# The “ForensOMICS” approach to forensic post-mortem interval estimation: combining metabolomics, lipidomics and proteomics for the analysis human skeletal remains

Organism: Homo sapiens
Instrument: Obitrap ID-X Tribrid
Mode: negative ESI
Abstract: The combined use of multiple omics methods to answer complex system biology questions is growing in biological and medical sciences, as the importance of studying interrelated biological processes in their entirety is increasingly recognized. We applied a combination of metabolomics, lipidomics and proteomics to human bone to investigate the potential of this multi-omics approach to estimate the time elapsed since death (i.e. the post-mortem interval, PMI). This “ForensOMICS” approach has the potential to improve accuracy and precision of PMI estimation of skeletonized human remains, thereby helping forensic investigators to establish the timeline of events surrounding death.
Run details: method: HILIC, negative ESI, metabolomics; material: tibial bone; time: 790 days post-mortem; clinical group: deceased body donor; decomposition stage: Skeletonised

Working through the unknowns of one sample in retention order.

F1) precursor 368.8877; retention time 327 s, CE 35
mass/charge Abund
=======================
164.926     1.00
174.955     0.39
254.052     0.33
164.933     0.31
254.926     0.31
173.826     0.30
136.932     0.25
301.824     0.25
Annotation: Likely inorganic or metal-containing ion. The spectrum may be mixed.

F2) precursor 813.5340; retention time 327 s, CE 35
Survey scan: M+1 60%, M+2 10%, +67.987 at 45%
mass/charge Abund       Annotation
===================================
112.985     1.00        C2H2NaO4-
685.524     0.61
764.380     0.46
645.015     0.34
286.775     0.33
277.844     0.30
163.025     0.28
99.890      0.23
Annotation: Best ion formula, uncertain: C41H79N2NaO10P-. Another ion of the same compound would help confirm this.

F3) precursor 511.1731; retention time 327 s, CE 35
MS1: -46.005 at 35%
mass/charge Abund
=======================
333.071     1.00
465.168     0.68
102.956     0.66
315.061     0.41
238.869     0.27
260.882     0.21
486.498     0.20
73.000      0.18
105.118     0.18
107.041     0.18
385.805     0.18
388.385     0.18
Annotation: Tentative formulas, best first: C27H31N2O4S2- 0.11. Precursor loses CH2O2 to 465.168.

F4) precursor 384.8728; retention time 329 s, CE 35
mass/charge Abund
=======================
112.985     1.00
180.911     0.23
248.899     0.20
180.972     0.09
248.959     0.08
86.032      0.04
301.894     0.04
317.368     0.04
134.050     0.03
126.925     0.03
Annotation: Likely inorganic or metal-containing ion. The spectrum may be mixed.

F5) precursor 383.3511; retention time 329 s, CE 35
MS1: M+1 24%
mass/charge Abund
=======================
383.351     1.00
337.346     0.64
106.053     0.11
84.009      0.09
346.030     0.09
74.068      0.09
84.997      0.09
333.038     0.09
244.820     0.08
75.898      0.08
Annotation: Best ion formula, uncertain: C24H47O3-.

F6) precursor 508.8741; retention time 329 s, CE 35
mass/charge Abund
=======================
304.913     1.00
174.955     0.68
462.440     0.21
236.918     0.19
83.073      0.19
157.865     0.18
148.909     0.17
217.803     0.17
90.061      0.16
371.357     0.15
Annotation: Likely inorganic or metal-containing ion. The spectrum may be mixed.

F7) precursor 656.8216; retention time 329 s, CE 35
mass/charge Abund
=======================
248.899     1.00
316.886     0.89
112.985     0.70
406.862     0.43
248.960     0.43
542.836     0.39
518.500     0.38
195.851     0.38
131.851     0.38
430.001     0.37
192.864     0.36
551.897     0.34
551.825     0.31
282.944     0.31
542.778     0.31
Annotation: Likely inorganic or metal-containing ion. The spectrum may be mixed.

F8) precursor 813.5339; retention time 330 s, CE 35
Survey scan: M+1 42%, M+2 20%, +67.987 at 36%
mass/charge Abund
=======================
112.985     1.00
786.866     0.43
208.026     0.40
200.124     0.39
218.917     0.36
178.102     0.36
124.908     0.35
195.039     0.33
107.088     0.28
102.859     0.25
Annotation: Best ion formula, uncertain: C41H79N2NaO10P-. Another ion of the same compound would help confirm this.

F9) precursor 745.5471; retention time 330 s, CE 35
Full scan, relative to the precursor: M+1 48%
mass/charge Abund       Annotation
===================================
685.525     1.00        C38H74N2O6P- loss of C2H4O2
168.042     0.13        C4H11NO4P-
Annotation: Likely the lipid PE-Cer 36:2;O2 (C38H75N2O6P, [M+CH3COO]-).

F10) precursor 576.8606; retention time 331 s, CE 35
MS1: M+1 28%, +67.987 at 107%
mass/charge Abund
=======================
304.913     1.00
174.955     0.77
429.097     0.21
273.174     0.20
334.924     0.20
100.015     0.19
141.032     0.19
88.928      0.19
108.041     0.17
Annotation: Likely inorganic or metal-containing ion. A better scan would help confirm this.

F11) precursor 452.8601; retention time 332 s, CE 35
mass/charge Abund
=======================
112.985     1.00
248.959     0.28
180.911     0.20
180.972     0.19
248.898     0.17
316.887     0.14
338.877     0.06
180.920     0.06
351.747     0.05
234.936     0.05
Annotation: Likely inorganic or metal-containing ion. The spectrum may be mixed.

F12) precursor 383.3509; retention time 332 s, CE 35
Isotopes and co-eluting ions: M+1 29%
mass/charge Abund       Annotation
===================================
383.351     1.00        precursor
337.346     0.57        C23H45O- loss of CH2O2
126.039     0.10
88.060      0.09
Annotation: Best ion formula, uncertain: C24H47O3-. Class: Fatty Acyls.

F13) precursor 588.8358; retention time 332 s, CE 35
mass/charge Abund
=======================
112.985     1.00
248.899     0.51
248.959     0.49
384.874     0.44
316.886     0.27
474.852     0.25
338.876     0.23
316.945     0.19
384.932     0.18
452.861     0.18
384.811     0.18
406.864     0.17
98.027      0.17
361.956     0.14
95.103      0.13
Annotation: Likely inorganic or metal-containing ion. The spectrum may be mixed.

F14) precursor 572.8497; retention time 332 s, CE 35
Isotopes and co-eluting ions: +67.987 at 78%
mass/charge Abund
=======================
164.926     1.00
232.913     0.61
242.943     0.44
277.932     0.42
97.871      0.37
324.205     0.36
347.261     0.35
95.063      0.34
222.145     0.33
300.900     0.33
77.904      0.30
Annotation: Likely inorganic or metal-containing ion.

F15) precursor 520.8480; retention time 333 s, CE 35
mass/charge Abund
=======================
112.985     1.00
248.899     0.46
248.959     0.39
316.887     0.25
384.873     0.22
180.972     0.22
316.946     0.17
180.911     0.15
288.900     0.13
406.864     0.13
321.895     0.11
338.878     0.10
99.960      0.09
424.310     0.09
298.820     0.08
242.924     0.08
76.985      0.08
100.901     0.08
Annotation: Likely inorganic or metal-containing ion. The spectrum may be mixed.

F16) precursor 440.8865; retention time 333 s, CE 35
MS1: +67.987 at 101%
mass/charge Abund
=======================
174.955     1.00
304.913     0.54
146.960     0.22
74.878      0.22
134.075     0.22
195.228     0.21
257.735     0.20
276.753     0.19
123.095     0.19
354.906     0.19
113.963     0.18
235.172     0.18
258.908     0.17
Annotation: Likely inorganic or metal-containing ion.

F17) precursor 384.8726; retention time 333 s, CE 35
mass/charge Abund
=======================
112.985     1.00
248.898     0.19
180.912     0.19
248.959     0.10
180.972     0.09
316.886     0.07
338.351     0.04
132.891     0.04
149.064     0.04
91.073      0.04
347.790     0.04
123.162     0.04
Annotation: Likely inorganic or metal-containing ion. The spectrum may be mixed.

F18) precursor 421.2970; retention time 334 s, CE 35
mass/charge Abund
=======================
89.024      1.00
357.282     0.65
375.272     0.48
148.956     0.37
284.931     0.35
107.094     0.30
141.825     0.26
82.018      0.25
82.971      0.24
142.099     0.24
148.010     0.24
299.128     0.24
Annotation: Precursor loses CH2O2 + H2O to 357.282. The spectrum may be mixed.

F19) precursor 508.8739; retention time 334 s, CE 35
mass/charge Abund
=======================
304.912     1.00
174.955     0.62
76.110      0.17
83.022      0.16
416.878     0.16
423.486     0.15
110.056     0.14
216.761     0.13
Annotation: Likely inorganic or metal-containing ion. The spectrum may be mixed.
